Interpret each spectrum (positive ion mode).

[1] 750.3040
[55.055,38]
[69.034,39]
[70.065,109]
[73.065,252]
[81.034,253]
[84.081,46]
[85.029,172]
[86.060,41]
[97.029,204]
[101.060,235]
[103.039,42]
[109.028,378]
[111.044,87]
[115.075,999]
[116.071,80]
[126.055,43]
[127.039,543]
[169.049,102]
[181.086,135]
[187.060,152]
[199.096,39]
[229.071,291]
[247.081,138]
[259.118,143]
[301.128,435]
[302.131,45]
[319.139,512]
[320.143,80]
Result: Low-mass fragments fit 116.071 C5H10NO2+, 85.029 C4H5O2+, 70.065 C4H8N+. Observed at 1.7 min.

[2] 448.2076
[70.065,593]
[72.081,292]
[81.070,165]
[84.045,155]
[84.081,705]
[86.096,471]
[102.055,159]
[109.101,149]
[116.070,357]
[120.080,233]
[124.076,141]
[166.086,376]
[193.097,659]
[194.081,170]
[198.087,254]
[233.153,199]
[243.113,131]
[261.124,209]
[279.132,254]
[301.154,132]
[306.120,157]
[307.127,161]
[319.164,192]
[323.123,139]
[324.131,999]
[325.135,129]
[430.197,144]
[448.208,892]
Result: Ranked ion formulas (unconfirmed): C20H35NO8P+, score 0.53; C22H30N3O7+, score 0.46. Top candidate: [M+H]+ of C20H34NO8P. Assuming C20H35NO8P+: peaks explained: 430.197 C20H33NO7P+, 323.123 C13H24O7P+, 319.164 C15H28O5P+, 261.124 C12H22O4P+, 243.113 C12H20O3P+, 233.153 C15H21O2+, 194.081 C10H12NO3+, 193.097 C8H18O3P+, 166.086 C9H12NO2+, 124.076 C7H10NO+, 120.080 C8H10N+, 116.070 C5H10NO2+, 109.101 C8H13+, 102.055 C4H8NO2+, 86.096 C5H12N+, 84.081 C5H10N+, 84.045 C4H6NO+, 81.070 C6H9+, 72.081 C4H10N+, 70.065 C4H8N+. Neutral losses: H2O to 430.197, C5H7NO3 to 319.164. Observed at 2.6 min.

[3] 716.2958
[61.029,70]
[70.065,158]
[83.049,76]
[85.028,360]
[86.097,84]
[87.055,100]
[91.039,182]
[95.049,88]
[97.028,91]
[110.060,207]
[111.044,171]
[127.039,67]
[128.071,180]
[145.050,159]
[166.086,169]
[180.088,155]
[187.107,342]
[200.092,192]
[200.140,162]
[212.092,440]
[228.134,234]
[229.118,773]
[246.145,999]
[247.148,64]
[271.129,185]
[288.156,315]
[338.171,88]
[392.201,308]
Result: Low-mass fragments fit 91.039 C3H7O3+, 87.055 C3H7N2O+, 86.097 C5H12N+, 85.028 C4H5O2+, 70.065 C4H8N+, 61.029 C2H5O2+. Observed at 0.7 min.

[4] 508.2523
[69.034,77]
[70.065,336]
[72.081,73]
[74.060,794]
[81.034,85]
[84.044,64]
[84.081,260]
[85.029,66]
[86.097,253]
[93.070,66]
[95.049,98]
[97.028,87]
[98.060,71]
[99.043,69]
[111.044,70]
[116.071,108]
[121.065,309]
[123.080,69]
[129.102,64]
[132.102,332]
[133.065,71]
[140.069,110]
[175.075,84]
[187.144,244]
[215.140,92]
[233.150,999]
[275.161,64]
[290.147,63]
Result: Low-mass fragments fit 116.071 C5H10NO2+, 93.070 C7H9+, 86.097 C5H12N+, 85.029 C4H5O2+, 84.081 C5H10N+, 84.044 C4H6NO+, 74.060 C3H8NO+, 72.081 C4H10N+, 70.065 C4H8N+. Observed at 1.1 min.

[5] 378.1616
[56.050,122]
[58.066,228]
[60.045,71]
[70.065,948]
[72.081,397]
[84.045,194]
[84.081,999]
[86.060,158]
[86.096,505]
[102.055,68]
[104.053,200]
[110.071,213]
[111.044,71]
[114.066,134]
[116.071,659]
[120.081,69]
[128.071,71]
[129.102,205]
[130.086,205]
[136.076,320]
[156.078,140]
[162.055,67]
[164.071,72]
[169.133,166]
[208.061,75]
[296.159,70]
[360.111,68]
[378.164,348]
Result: Low-mass fragments fit 120.081 C8H10N+, 116.071 C5H10NO2+, 102.055 C4H8NO2+, 86.096 C5H12N+, 86.060 C4H8NO+, 84.081 C5H10N+, 84.045 C4H6NO+, 72.081 C4H10N+, 70.065 C4H8N+, 60.045 C2H6NO+, 58.066 C3H8N+, 56.050 C3H6N+. Observed at 1.5 min.

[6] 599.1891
[58.066,167] "C3H8N+"
[70.065,218] "C4H8N+"
[72.081,76] "C4H10N+"
[84.045,40] "C4H6NO+"
[84.081,164] "C5H10N+"
[86.060,43] "C4H8NO+"
[86.096,81] "C5H12N+"
[102.055,35]
[110.071,32]
[114.066,41] "C4H8N3O+"
[116.071,111] "C5H10NO2+"
[120.044,119] "C7H6NO+"
[130.086,36]
[132.066,31]
[155.071,34]
[162.055,28]
[168.066,47] "C8H10NO3+"
[176.057,132]
[208.061,27]
[213.087,28]
[214.070,84] "C9H12NO5+"
[241.080,36]
[259.092,109]
[295.093,999]
[296.095,159]
[313.103,143]
[341.099,215]
[342.101,37]
Result: Ion formula probably C25H27N8O10+. Likely class: Carboxylic acids and derivatives. Estimated probability 0.62. Observed at 1.5 min.

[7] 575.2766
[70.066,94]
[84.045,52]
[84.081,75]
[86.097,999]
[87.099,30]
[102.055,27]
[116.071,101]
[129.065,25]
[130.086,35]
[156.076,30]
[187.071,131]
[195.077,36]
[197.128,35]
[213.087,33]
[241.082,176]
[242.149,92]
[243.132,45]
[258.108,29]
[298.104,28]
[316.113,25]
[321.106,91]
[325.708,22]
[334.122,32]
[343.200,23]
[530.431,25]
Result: Low-mass fragments fit 116.071 C5H10NO2+, 86.097 C5H12N+, 84.081 C5H10N+, 84.045 C4H6NO+, 70.066 C4H8N+. Observed at 0.9 min.

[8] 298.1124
[70.065,63] "C4H8N+"
[84.081,97] "C5H10N+"
[87.044,51] "C4H7O2+"
[98.096,26]
[116.071,24]
[130.086,40] "C6H12NO2+ loss of C5H4N4O3"
[136.062,999] "C5H6N5+ loss of C6H10O5"
[137.046,59] "C5H5N4O+ loss of C6H11NO4"
[137.066,48]
[152.070,38]
[178.086,29]
[194.081,47]
[213.087,30]
[221.092,36]
[222.076,83]
[236.091,20]
[239.103,36]
[246.076,35]
[253.154,41]
[255.097,21]
[264.086,72]
[280.102,55] "C11H14N5O4+ loss of H2O"
[281.113,22]
Result: Ion formula probably C11H16N5O5+. A better scan would help confirm this. Estimated probability 0.70. Observed at 0.4 min.

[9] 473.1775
[70.065,191] "C4H8N+"
[72.081,107] "C4H10N+"
[81.034,99] "C5H5O+"
[84.045,68] "C4H6NO+"
[84.081,215] "C5H10N+"
[86.096,140] "C5H12N+"
[97.029,115] "C5H5O2+"
[111.044,83] "C6H7O2+"
[116.070,116] "C5H10NO2+"
[129.102,81] "C6H13N2O+"
[130.050,81] "C5H8NO3+"
[130.086,73] "C6H12NO2+"
[136.076,115] "C8H10NO+"
[165.055,96] "C9H9O3+"
[165.100,90]
[182.081,81] "C9H12NO3+"
[201.124,80] "C9H17N2O3+"
[208.060,215] "C10H10NO4+"
[242.099,483]
[248.091,66] "C13H14NO4+"
[253.116,999]
[254.095,135] "C19H12N+"
[254.124,115] "C9H20NO7+"
[255.081,112]
[255.130,69]
[389.134,129] "C19H21N2O7+ loss of CH8O4"
[437.156,71] "C20H25N2O9+ loss of 2 H2O"
[456.163,138]
Result: Ion C20H29N2O11+, likely [M+H]+ of C20H28N2O11; structure open. A better scan would help confirm this. Estimated probability 0.89. Observed at 0.6 min.
Chance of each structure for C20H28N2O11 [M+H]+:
- O=C(CCC(NCC(=O)C(O)C(O)C(O)CO)C(=O)O)NC(Cc1ccc(O)cc1)C(=O)O (in silico) (10%)
- other (90%)

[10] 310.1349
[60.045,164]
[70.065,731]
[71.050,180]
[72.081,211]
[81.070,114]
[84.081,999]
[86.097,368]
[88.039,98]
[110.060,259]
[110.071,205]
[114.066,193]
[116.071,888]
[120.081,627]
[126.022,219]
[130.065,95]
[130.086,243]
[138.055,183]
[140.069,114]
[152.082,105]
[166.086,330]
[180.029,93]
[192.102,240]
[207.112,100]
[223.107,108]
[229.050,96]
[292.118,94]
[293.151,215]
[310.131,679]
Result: Low-mass fragments fit 130.065 C9H8N+, 120.081 C8H10N+, 116.071 C5H10NO2+, 88.039 C3H6NO2+, 86.097 C5H12N+, 84.081 C5H10N+, 81.070 C6H9+, 72.081 C4H10N+, 70.065 C4H8N+, 60.045 C2H6NO+. Observed at 1.1 min.

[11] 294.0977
[70.029,74] "C3H4NO+"
[70.065,202] "C4H8N+"
[72.081,130] "C4H10N+"
[81.034,57] "C5H5O+"
[84.045,115] "C4H6NO+"
[84.081,292] "C5H10N+"
[86.097,497]
[95.049,28]
[114.066,477]
[116.071,99]
[120.081,69] "C8H10N+ loss of C6H6O6"
[121.029,54] "C7H5O2+ loss of C7H11NO4"
[129.102,43]
[130.050,45] "C5H8NO3+ loss of C9H8O3"
[130.086,105] "C6H12NO2+ loss of C8H4O4"
[136.076,103] "C8H10NO+ loss of C6H6O5"
[147.044,54] "C9H7O2+ loss of C5H9NO4"
[148.039,473] "C8H6NO2+ loss of C6H10O4"
[166.087,56] "C9H12NO2+ loss of C5H4O4"
[182.082,54] "C9H12NO3+ loss of C5H4O3"
[182.129,999]
[201.124,101]
[202.086,59] "C12H12NO2+ loss of C2H4O4"
[247.108,47]
[248.091,170] "C13H14NO4+ loss of CH2O2"
[276.088,53] "C14H14NO5+ loss of H2O"
[277.118,89]
[294.096,364] "C14H16NO6+ (precursor)"
Result: Ion formula probably C14H16NO6+. This spectrum alone may not be enough to confirm it. Estimated probability 0.56. Observed at 1.2 min.
Chance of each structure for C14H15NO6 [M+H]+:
- O=C(O)CCC(NC(=O)C=Cc1ccc(O)cc1)C(=O)O (13%)
- other (87%)

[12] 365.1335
[70.065,593] "C4H8N+"
[72.081,404] "C4H10N+"
[74.060,88] "C3H8NO+"
[84.045,405] "C4H6NO+"
[84.081,999] "C5H10N+"
[86.096,473] "C5H12N+"
[102.055,279] "C4H8NO2+"
[110.071,265]
[114.066,362]
[116.071,398] "C5H10NO2+"
[120.081,507] "C8H10N+"
[129.102,155] "C6H13N2O+"
[130.050,320] "C5H8NO3+"
[130.086,285] "C6H12NO2+"
[136.076,443] "C8H10NO+"
[148.112,132] "C10H14N+"
[156.079,188]
[188.071,199] "C11H10NO2+ loss of C6H11NO5"
[203.081,353] "C11H11N2O2+ loss of C6H10O5"
[220.043,127]
[229.097,188] "C13H13N2O2+ loss of C4H8O5"
[230.081,118] "C13H12NO3+ loss of C4H9NO4"
[249.159,146] "C14H21N2O2+ loss of C3O5"
[251.136,154]
[295.093,154] "C13H15N2O6+ loss of C4H6O"
[329.113,152] "C17H17N2O5+ loss of 2 H2O"
[347.123,244] "C17H19N2O6+ loss of H2O"
[365.133,264] "C17H21N2O7+ (precursor)"
Result: Ion formula probably C17H21N2O7+. Another ion of the same compound would help confirm this. Estimated probability 0.71. Observed at 1.5 min.

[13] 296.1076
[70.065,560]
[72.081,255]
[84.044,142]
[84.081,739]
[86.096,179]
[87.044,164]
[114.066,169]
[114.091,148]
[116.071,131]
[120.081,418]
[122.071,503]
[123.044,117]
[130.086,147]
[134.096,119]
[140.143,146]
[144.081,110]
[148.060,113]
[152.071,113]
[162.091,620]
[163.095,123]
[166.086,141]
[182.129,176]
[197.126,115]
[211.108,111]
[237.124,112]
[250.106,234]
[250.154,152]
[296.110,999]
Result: Low-mass fragments fit 144.081 C10H10N+, 140.143 C9H18N+, 134.096 C9H12N+, 120.081 C8H10N+, 116.071 C5H10NO2+, 87.044 C4H7O2+, 86.096 C5H12N+, 84.081 C5H10N+, 84.044 C4H6NO+, 72.081 C4H10N+, 70.065 C4H8N+. Observed at 0.9 min.

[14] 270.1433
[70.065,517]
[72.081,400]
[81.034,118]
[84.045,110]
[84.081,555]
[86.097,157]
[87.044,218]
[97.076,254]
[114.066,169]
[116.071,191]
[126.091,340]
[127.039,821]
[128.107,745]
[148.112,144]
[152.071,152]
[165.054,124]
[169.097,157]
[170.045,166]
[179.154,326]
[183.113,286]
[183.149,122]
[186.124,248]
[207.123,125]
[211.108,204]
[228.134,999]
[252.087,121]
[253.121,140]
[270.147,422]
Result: Ranked ion formulas (unconfirmed): C12H20N3O4+, score 0.11. Neutral losses: C2H2O to 228.134. Low-mass fragments fit 116.071 C5H10NO2+, 97.076 C5H9N2+, 87.044 C4H7O2+, 86.097 C5H12N+, 84.081 C5H10N+, 84.045 C4H6NO+, 72.081 C4H10N+, 70.065 C4H8N+. Observed at 0.7 min.

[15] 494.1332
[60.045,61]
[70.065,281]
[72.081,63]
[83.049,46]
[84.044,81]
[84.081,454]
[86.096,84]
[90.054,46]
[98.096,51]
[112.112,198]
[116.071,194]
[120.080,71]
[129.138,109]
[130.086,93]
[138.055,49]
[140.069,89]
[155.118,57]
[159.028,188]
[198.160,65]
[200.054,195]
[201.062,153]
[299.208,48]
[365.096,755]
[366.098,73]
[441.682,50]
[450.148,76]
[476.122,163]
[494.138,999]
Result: Ranked ion formulas (unconfirmed): C28H20N3O6+, score 0.24. Neutral losses: H2O to 476.122. Low-mass fragments fit 129.138 C7H17N2+, 116.071 C5H10NO2+, 112.112 C7H14N+, 98.096 C6H12N+, 90.054 C3H8NO2+, 86.096 C5H12N+, 84.081 C5H10N+, 84.044 C4H6NO+, 72.081 C4H10N+, 70.065 C4H8N+, 60.045 C2H6NO+. Observed at 1.3 min.

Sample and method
Sample origin: Mus musculus
Instrument: Q Exactive
Preparation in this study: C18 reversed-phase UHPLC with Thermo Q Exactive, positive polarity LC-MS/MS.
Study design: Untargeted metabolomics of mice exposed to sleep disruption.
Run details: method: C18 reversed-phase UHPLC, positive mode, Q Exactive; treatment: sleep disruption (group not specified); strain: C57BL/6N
Project: ONR MouseStudy
Repository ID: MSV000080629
